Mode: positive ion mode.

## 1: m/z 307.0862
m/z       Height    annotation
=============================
72.0811   4         C4H10N+
73.0593   3
84.0811   3         C5H10N+
86.0965   18
90.9767   17
91.8883   4
93.0336   6         C6H5O+
120.0448  6         C7H6NO+
123.0794  11        C6H9N3+•
124.0871  27        C6H10N3+
125.0908  4
126.1280  24
136.0396  9         C7H6NO2+
136.8515  4
148.0507  10        C7H6N3O+
184.0070  17        C7H6NO3S+
204.0439  32        C6H10N3O3S+
209.0910  4
217.2372  4
237.7708  3
241.1090  10        C13H13N4O+ loss of H2O2S
307.0858  100       C13H15N4O3S+ (precursor)
-> [M+H]+ of C13H14N4O3S; best candidate, uncertain: Cc1cc(C)nc(NS(=O)(=O)c2ccc(NC=O)cc2)n1. Class: Benzene and substituted derivatives. Observed at 3.4 min.
Chance of each structure for C13H14N4O3S [M+H]+: 66% Cc1cc(C)nc(NS(=O)(=O)c2ccc(NC=O)cc2)n1 | 34% something else

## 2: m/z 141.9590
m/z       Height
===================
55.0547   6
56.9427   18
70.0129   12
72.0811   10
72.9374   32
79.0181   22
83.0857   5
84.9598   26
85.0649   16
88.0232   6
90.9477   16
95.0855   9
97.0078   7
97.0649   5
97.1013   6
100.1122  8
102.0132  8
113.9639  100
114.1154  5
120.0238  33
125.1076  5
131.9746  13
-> Reads as inorganic or metal-containing ion. Observed at 3.4 min.

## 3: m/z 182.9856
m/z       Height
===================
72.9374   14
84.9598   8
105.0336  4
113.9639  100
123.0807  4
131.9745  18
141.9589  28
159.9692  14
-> Reads as inorganic or metal-containing ion. Observed at 3.4 min.

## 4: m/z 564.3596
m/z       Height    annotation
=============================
87.0442   11        C4H7O2+
89.0598   100       C4H9O2+
111.0987  5
133.0862  56        C6H13O3+
159.9677  6
166.9994  5
177.1124  9         C8H17O4+
192.8014  6
210.0120  6
323.0550  7
336.8463  5
387.1139  7
387.9489  6
448.8177  5
-> [M+NH4]+ of C24H50O13; best candidate, uncertain: dodecaethylene glycol, OCCOCCOCCOCCOCCOCCOCCOCCOCCOCCOCCOCCO. A better scan would help confirm this. Observed at 3.5 min.
Chance of each structure for C24H50O13 [M+NH4]+: 53% dodecaethylene glycol, OCCOCCOCCOCCOCCOCCOCCOCCOCCOCCOCCOCCO | 47% something else

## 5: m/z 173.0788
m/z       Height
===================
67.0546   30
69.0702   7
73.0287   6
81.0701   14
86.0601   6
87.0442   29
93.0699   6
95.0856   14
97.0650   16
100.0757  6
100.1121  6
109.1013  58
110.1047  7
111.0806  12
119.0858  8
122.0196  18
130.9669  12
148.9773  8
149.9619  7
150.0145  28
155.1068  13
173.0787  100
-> Ion formula probably C6H14NaO4+. This ion alone may not settle the call. Observed at 3.5 min.

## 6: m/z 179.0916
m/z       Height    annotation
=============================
73.0287   100       C3H5O2+
74.0320   5
89.0598   14        C4H9O2+ loss of C3H6O3
111.9685  11
123.0807  5
-> [M+H]+ of C7H14O5; best candidate, uncertain: 2-[2-(2-hydroxyethoxy)ethoxy]ethyl formate, O=COCCOCCOCCO. Observed at 3.5 min.
Chance of each structure for C7H14O5 [M+H]+: 51% 2-[2-(2-hydroxyethoxy)ethoxy]ethyl formate, O=COCCOCCOCCO | 49% something else

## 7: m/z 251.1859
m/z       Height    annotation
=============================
57.0340   11        C3H5O+
59.0496   100       C3H7O+
73.0287   10        C3H5O2+
80.9481   4
87.0442   10        C4H7O2+
89.0597   6         C4H9O2+
100.1121  5
103.0390  9         C4H7O3+
117.0911  15        C6H13O2+
126.1281  5
131.0710  7         C6H11O3+
184.8896  6
251.1861  7         C12H27O5+ (precursor)
-> [M+H]+ of C12H26O5; best candidate, uncertain: Tetrapropylene glycol, CC(O)COC(C)COC(C)COC(C)CO. Class: Organooxygen compounds. Observed at 3.6 min.
Chance of each structure for C12H26O5 [M+H]+: 63% Tetrapropylene glycol, CC(O)COC(C)COC(C)COC(C)CO | 3% CC(O)COC(C)COCC(C)OCC(C)O | 34% something else

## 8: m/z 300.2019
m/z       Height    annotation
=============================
89.0598   100       C4H9O2+
133.0863  50        C6H13O3+
177.1123  15
283.1753  46        C12H27O7+ loss of NH3
284.1785  9
-> [M+NH4]+ of C12H26O7, probably Hexaethylene glycol, OCCOCCOCCOCCOCCOCCO. Class: Organooxygen compounds. Observed at 3.6 min.
Chance of each structure for C12H26O7 [M+NH4]+: 80% Hexaethylene glycol, OCCOCCOCCOCCOCCOCCO | 20% something else

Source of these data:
Mass spectrometer: Q Exactive
Study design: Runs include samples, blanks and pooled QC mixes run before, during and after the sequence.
Method: start of sequence
Run type: pooled QC
Title: Laboratory UC Berkeley Metabolomics
